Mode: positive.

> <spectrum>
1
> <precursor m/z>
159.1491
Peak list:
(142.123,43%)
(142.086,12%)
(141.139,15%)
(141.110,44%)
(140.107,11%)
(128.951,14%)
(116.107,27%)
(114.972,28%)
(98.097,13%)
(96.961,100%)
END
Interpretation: Neutral losses: NH3 to 142.123, H2O to 141.139. C8H19N2O+; most likely C8H18N2O as [M+H]+. No structure assigned. Some main peaks are unassigned, so the spectrum may be mixed. Eluted at 12.2 min.

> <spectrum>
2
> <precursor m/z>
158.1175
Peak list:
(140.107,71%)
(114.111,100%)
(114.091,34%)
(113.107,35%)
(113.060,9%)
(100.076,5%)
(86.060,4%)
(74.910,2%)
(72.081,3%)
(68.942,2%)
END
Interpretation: Neutral losses: H2O to 140.107. C8H16NO2+; most likely C8H15NO2 as [M+H]+. No structure assigned. Some main peaks are unassigned, so the spectrum may be mixed. Eluted at 12.3 min.

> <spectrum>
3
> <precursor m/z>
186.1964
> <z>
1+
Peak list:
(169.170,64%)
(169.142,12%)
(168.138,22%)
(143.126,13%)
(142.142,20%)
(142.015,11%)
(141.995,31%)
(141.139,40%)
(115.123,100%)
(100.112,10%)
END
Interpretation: Neutral losses: NH3 to 169.170, C2H7N to 141.139. C10H24N3+; most likely C10H23N3 as [M+H]+. No structure assigned. Eluted at 12.5 min.

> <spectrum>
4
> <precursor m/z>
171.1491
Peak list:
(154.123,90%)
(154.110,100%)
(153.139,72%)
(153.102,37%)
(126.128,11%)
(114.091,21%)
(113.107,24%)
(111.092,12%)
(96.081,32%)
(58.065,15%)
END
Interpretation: Neutral losses: NH3 to 154.123, H2O to 153.139, CH3NO to 126.128. C9H19N2O+; most likely C9H18N2O as [M+H]+. No structure assigned. Eluted at 12.8 min.
Structure candidates for C9H18N2O [M+H]+, most likely first: 6-amino-N-cyclopropylhexanamide, NCCCCCC(=O)NC1CC1: 0.26; not listed: 0.74

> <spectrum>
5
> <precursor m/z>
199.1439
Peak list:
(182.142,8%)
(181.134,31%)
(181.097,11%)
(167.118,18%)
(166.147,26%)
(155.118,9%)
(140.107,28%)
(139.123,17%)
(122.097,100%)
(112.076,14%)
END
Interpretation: Neutral losses: H2O to 181.134, CH4O to 167.118, C2H4O2 to 139.123. Ion formula probably C10H19N2O2+. This spectrum alone may not be enough to confirm it. Eluted at 13.4 min.

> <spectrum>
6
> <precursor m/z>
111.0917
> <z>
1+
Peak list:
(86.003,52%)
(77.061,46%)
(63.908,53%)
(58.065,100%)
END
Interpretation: Ion formula C6H11N2+; adduct and structure open. Some main peaks are unassigned, so the spectrum may be mixed. Eluted at 14.1 min.

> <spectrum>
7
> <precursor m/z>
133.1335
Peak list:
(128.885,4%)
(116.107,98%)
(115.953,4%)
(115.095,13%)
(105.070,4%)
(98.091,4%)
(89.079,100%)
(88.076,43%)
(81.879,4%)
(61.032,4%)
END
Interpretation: Neutral losses: NH3 to 116.107, C2H7N to 88.076. C6H17N2O+; most likely C6H16N2O as [M+H]+. No structure assigned. Likely class: Organonitrogen compounds. Eluted at 16.4 min.

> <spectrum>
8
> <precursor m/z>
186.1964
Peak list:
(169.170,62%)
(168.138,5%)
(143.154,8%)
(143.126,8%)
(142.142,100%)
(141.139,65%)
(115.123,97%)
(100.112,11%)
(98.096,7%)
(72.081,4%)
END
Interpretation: Neutral losses: NH3 to 169.170, C2H7N to 141.139. Fragments: 141.139 C8H17N2+, 115.123 C6H15N2+. C10H24N3+; most likely C10H23N3 as [M+H]+. No structure assigned. Eluted at 16.9 min.

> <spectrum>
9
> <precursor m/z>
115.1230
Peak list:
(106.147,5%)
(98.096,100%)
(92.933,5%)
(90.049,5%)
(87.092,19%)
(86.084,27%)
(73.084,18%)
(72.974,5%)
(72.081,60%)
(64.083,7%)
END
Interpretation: Neutral losses: NH3 to 98.096, C2H4 to 87.092. Ion formula probably C6H15N2+. This spectrum alone may not be enough to confirm it. Eluted at 17.0 min.

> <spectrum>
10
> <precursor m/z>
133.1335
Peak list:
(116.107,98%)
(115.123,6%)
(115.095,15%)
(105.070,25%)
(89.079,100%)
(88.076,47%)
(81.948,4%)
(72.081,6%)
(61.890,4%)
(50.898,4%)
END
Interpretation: Neutral losses: NH3 to 116.107, C2H7N to 88.076. C6H17N2O+; most likely C6H16N2O as [M+H]+. No structure assigned. Likely class: Organonitrogen compounds. Eluted at 17.2 min.

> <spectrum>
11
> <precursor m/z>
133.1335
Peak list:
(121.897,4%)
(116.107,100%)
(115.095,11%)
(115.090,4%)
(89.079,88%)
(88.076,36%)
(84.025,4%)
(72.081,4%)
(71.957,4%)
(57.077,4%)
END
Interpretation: Neutral losses: NH3 to 116.107, C2H7N to 88.076. C6H17N2O+; most likely C6H16N2O as [M+H]+. No structure assigned. Eluted at 17.8 min.

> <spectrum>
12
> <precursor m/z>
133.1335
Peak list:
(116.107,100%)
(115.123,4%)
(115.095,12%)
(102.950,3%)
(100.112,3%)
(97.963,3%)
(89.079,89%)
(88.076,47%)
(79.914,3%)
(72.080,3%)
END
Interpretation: Neutral losses: NH3 to 116.107, C2H7N to 88.076. Fragments: 116.107 C6H14NO+, 115.123 C6H15N2+, 88.076 C4H10NO+. C6H17N2O+; most likely C6H16N2O as [M+H]+. No structure assigned. Eluted at 18.3 min.

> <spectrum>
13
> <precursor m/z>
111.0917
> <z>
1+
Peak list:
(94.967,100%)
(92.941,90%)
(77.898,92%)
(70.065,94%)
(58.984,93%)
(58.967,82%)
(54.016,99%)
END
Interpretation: Ion formula probably C6H11N2+. Some main peaks are unassigned, so the spectrum may be mixed. Eluted at 18.6 min.

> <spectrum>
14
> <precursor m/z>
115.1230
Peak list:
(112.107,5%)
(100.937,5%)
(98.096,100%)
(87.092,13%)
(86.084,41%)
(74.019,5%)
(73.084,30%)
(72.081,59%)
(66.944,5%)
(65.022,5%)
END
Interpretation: Neutral losses: NH3 to 98.096, C2H4 to 87.092. Ion formula probably C6H15N2+. May be an in-source fragment. Eluted at 19.8 min.

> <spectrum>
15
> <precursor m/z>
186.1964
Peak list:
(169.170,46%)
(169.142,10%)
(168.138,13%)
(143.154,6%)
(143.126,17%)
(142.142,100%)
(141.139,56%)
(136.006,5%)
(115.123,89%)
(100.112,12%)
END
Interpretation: Neutral losses: NH3 to 169.170, C2H7N to 141.139. Peaks explained: 169.170 C10H21N2+, 141.139 C8H17N2+, 115.123 C6H15N2+, 100.112 C6H14N+. C10H24N3+; most likely C10H23N3 as [M+H]+. No structure assigned. Eluted at 22.4 min.

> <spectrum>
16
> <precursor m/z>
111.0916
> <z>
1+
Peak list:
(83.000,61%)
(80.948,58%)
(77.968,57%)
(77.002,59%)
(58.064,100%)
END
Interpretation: Ion formula C6H11N2+; adduct and structure open. Some main peaks are unassigned, so the spectrum may be mixed. Eluted at 24.7 min.

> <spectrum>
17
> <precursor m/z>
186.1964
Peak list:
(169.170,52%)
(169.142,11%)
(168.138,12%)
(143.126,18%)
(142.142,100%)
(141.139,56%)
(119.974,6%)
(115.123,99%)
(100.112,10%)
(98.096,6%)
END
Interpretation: Neutral losses: NH3 to 169.170, C2H7N to 141.139. C10H24N3+; most likely C10H23N3 as [M+H]+. No structure assigned. Eluted at 25.1 min.

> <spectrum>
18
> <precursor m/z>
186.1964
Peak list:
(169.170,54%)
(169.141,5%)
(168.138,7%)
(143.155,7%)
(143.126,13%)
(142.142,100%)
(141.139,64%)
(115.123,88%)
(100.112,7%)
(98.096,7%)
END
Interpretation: Neutral losses: NH3 to 169.170, C2H7N to 141.139. C10H24N3+; most likely C10H23N3 as [M+H]+. No structure assigned. Eluted at 27.3 min.

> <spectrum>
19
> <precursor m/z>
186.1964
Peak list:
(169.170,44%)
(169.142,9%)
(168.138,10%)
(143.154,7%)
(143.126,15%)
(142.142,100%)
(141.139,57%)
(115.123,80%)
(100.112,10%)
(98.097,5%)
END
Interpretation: Neutral losses: NH3 to 169.170, C2H7N to 141.139. Assigned ions: 169.170 C10H21N2+, 141.139 C8H17N2+, 115.123 C6H15N2+. C10H24N3+; most likely C10H23N3 as [M+H]+. No structure assigned. Eluted at 27.9 min.

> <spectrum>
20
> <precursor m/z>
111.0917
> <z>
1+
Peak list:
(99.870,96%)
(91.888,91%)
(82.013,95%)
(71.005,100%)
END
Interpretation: Ion formula probably C6H11N2+. Some main peaks are unassigned, so the spectrum may be mixed. Eluted at 28.6 min.

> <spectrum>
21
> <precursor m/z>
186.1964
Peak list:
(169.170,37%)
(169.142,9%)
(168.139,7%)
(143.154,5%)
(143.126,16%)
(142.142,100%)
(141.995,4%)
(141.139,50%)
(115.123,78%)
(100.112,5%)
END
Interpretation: Neutral losses: NH3 to 169.170, C2H7N to 141.139. Fragments: 169.170 C10H21N2+, 143.154 C8H19N2+, 141.139 C8H17N2+, 115.123 C6H15N2+, 100.112 C6H14N+. C10H24N3+; most likely C10H23N3 as [M+H]+. No structure assigned. Eluted at 29.1 min.

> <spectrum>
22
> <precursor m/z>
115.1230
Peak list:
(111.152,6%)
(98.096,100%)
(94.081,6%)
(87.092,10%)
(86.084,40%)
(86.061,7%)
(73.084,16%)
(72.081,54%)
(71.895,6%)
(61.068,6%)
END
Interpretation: Neutral losses: NH3 to 98.096. Ion formula probably C6H15N2+. May be an in-source fragment. Eluted at 29.1 min.

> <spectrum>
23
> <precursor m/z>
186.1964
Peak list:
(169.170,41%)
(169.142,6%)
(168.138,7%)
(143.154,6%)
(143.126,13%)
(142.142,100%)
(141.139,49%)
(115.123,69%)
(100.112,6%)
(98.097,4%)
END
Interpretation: Neutral losses: NH3 to 169.170, C2H7N to 141.139. C10H24N3+; most likely C10H23N3 as [M+H]+. No structure assigned. Eluted at 29.6 min.

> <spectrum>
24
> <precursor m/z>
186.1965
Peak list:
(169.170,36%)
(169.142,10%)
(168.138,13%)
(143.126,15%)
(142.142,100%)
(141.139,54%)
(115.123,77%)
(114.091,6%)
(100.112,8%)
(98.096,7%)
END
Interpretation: Neutral losses: NH3 to 169.170, C2H7N to 141.139. C10H24N3+; most likely C10H23N3 as [M+H]+. No structure assigned. Eluted at 30.1 min.

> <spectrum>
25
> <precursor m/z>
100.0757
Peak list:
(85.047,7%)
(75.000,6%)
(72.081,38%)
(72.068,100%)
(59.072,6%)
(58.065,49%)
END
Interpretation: Neutral losses: CO to 72.081, C2H2O to 58.065. Ion formula C5H10NO+; adduct and structure open. Some main peaks are unassigned, so the spectrum may be mixed. Eluted at 30.6 min.

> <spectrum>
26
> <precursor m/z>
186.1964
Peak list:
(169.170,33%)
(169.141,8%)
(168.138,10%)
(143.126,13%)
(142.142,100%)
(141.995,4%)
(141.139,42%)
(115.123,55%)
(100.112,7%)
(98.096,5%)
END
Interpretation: Neutral losses: NH3 to 169.170, C2H7N to 141.139. C10H24N3+; most likely C10H23N3 as [M+H]+. No structure assigned. Eluted at 31.2 min.

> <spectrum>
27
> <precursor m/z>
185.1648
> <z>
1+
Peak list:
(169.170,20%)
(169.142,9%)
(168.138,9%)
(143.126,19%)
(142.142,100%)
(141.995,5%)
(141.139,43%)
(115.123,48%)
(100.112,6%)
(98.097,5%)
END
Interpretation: Assigned ions: 168.138 C10H18NO+, 141.139 C8H17N2+, 115.123 C6H15N2+, 100.112 C6H14N+. Ion formula C10H21N2O+; adduct and structure open. Some main peaks are unassigned, so the spectrum may be mixed. Eluted at 32.4 min.

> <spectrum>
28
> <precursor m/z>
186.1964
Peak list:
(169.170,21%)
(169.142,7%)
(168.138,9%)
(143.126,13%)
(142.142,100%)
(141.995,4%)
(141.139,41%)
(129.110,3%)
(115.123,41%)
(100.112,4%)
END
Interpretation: Neutral losses: NH3 to 169.170, C2H7N to 141.139. C10H24N3+; most likely C10H23N3 as [M+H]+. No structure assigned. Some main peaks are unassigned, so the spectrum may be mixed. Eluted at 33.0 min.

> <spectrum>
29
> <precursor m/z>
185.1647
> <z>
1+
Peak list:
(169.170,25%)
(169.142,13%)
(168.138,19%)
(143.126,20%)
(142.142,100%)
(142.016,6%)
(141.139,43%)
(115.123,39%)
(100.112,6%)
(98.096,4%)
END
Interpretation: Neutral losses: NH3 to 168.138. Fragment formulas: 141.139 C8H17N2+, 115.123 C6H15N2+. Ion formula C10H21N2O+; adduct and structure open. Some main peaks are unassigned, so the spectrum may be mixed. Eluted at 33.3 min.

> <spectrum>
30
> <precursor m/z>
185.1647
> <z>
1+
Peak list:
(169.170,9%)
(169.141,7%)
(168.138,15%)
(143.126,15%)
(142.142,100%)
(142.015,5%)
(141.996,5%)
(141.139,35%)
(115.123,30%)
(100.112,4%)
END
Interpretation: Neutral losses: NH3 to 168.138. Ion formula C10H21N2O+; adduct and structure open. Some main peaks are unassigned, so the spectrum may be mixed. Eluted at 34.0 min.

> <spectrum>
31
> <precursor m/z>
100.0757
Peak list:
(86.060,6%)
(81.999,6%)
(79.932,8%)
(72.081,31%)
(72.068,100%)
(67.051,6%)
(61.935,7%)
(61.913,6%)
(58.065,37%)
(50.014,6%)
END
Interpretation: Neutral losses: CO to 72.081, C2H2O to 58.065. Ion formula C5H10NO+; adduct and structure open. Some main peaks are unassigned, so the spectrum may be mixed. Eluted at 34.1 min.

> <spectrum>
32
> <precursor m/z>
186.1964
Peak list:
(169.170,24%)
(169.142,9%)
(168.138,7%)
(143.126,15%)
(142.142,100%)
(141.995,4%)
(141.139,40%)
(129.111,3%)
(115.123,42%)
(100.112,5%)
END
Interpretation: Neutral losses: NH3 to 169.170, C2H7N to 141.139. Ion formula C10H24N3+; adduct and structure open. Another ion of the same compound would help confirm this. Some main peaks are unassigned, so the spectrum may be mixed. Eluted at 34.4 min.

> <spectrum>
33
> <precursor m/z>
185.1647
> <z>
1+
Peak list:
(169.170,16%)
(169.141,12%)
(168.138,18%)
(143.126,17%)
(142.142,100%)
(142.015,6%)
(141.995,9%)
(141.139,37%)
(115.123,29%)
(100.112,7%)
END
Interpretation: Neutral losses: NH3 to 168.138. Ion formula C10H21N2O+; adduct and structure open. Some main peaks are unassigned, so the spectrum may be mixed. Eluted at 34.6 min.

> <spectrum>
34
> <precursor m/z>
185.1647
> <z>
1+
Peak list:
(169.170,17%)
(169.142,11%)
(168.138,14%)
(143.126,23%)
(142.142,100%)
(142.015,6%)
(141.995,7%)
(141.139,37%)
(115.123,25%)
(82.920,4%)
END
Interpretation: Neutral losses: NH3 to 168.138. Ion formula C10H21N2O+; adduct and structure open. Some main peaks are unassigned, so the spectrum may be mixed. Eluted at 35.7 min.

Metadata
Source given for the study: environmental samples
Acquired on: LTQ Orbitrap Velos Pro
This injection: treatment: DBNPA biocide; microcosm type: abiotic; time: day 28; health: hydraulic fracturing unimpacted; setting: West Elk stream; material: stream water
Title: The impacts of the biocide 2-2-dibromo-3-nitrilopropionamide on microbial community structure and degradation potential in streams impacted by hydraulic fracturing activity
